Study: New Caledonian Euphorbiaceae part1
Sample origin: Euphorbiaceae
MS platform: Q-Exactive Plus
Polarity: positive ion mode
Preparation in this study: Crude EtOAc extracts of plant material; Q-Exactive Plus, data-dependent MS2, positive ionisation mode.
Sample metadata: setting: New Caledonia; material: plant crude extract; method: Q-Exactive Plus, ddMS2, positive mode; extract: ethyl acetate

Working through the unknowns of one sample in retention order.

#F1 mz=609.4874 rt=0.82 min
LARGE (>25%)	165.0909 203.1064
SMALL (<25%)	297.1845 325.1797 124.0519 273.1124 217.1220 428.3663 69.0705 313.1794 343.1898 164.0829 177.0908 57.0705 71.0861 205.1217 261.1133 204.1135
Small ions: 71.0861 C5H11+, 69.0705 C5H9+, 57.0705 C4H9+.

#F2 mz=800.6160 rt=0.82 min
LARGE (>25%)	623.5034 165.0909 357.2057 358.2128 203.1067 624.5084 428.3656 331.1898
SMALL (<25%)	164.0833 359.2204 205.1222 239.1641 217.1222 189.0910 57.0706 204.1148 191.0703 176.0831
Not annotated.

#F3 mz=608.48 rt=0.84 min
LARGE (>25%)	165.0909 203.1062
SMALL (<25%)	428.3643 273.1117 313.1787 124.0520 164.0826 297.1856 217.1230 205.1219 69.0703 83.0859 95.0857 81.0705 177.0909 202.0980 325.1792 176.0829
Small ions: 95.0857 C7H11+, 83.0859 C6H11+, 81.0705 C6H9+, 69.0703 C5H9+.

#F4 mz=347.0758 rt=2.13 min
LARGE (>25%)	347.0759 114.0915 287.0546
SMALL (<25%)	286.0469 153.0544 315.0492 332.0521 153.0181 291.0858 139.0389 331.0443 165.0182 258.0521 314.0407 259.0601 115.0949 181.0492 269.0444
Small ions: 139.0389 C7H7O3+, 114.0915 C6H12NO+.

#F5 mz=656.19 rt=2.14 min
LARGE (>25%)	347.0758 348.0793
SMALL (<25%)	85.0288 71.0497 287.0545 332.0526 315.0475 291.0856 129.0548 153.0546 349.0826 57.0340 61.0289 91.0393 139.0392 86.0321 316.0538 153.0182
Composition C29H35O17+; not identified further. What was isolated is the M+1 isotope of that ion.

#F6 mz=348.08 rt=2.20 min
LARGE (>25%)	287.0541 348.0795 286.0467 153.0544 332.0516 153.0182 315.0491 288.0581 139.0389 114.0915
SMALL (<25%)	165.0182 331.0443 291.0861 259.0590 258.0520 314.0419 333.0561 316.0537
Composition C17H15O8+; not identified further. What was isolated is the M+1 isotope of that ion.

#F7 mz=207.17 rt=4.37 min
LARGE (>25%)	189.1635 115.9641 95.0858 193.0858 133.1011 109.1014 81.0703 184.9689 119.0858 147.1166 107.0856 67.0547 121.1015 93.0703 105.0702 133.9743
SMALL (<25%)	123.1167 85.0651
Not annotated.

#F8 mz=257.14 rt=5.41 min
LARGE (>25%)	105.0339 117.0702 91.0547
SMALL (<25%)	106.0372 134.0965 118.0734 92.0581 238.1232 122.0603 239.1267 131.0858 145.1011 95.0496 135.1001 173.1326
Small ions: 134.0965 C9H12N+, 91.0547 C7H7+.

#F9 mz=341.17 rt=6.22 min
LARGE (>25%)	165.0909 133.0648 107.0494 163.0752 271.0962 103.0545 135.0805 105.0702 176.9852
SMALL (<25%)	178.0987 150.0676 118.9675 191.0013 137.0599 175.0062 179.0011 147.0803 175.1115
Small ions: 135.0805 C9H11O+, 107.0494 C7H7O+, 105.0702 C8H9+, 103.0545 C8H7+.

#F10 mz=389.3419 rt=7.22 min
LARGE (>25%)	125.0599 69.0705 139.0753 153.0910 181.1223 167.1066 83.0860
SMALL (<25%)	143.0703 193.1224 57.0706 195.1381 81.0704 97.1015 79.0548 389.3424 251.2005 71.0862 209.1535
Small ions: 143.0703 C7H11O3+, 125.0599 C7H9O2+, 97.1015 C7H13+, 83.0860 C6H11+, 81.0704 C6H9+, 79.0548 C6H7+, 71.0862 C5H11+, 69.0705 C5H9+.

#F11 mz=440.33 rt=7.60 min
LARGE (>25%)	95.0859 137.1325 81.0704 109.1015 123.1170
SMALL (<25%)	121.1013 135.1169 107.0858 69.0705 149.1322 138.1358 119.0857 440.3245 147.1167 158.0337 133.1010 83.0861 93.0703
Small ions: 149.1322 C11H17+, 137.1325 C10H17+, 123.1170 C9H15+, 119.0857 C9H11+, 109.1015 C8H13+, 107.0858 C8H11+, 95.0859 C7H11+, 93.0703 C7H9+, 83.0861 C6H11+, 81.0704 C6H9+, 69.0705 C5H9+.

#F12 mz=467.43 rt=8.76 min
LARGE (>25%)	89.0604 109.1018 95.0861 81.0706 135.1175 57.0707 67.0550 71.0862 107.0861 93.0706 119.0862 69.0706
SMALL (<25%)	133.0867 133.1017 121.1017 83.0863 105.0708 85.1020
Small ions: 119.0862 C9H11+, 109.1018 C8H13+, 107.0861 C8H11+, 95.0861 C7H11+, 93.0706 C7H9+, 89.0604 C4H9O2+, 83.0863 C6H11+, 71.0862 C5H11+.

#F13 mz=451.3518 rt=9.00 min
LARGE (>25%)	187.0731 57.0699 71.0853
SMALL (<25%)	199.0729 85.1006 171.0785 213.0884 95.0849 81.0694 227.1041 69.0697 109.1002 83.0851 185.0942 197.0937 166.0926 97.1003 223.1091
Small ions: 83.0851 C6H11+, 81.0694 C6H9+, 71.0853 C5H11+, 69.0697 C5H9+, 57.0699 C4H9+.

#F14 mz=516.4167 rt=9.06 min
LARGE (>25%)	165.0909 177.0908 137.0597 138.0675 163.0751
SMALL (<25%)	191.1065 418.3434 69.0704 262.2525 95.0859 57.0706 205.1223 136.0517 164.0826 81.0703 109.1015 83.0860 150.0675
Small ions: 109.1015 C8H13+, 95.0859 C7H11+, 83.0860 C6H11+, 81.0703 C6H9+, 69.0704 C5H9+.

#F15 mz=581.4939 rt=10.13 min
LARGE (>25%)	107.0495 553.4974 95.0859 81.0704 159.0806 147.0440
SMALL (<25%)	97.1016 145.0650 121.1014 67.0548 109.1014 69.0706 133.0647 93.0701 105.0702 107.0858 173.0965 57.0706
Small ions: 109.1014 C8H13+, 107.0858 C8H11+, 107.0495 C7H7O+, 105.0702 C8H9+, 97.1016 C7H13+, 95.0859 C7H11+, 93.0701 C7H9+, 81.0704 C6H9+, 69.0706 C5H9+, 67.0548 C5H7+, 57.0706 C4H9+.

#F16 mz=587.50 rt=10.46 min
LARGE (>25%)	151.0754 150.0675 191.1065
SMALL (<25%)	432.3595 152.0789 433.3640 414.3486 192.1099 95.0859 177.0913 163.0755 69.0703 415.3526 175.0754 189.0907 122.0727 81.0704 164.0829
Small ions: 95.0859 C7H11+, 69.0703 C5H9+.

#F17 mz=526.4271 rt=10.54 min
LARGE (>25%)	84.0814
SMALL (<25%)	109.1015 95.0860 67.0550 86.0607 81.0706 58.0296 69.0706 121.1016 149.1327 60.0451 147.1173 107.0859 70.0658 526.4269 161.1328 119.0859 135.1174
Small ions: 161.1328 C12H17+, 149.1327 C11H17+, 119.0859 C9H11+, 109.1015 C8H13+, 107.0859 C8H11+, 95.0860 C7H11+, 86.0607 C4H8NO+, 84.0814 C5H10N+, 81.0706 C6H9+, 70.0658 C4H8N+, 69.0706 C5H9+, 60.0451 C2H6NO+.

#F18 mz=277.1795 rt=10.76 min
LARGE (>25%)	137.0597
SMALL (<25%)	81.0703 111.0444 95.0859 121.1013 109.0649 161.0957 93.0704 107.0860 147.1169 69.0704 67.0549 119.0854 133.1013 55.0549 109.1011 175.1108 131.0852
Small ions: 111.0444 C6H7O2+, 109.0649 C7H9O+, 107.0860 C8H11+, 95.0859 C7H11+, 93.0704 C7H9+, 81.0703 C6H9+. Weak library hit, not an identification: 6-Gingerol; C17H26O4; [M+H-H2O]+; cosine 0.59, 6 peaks.
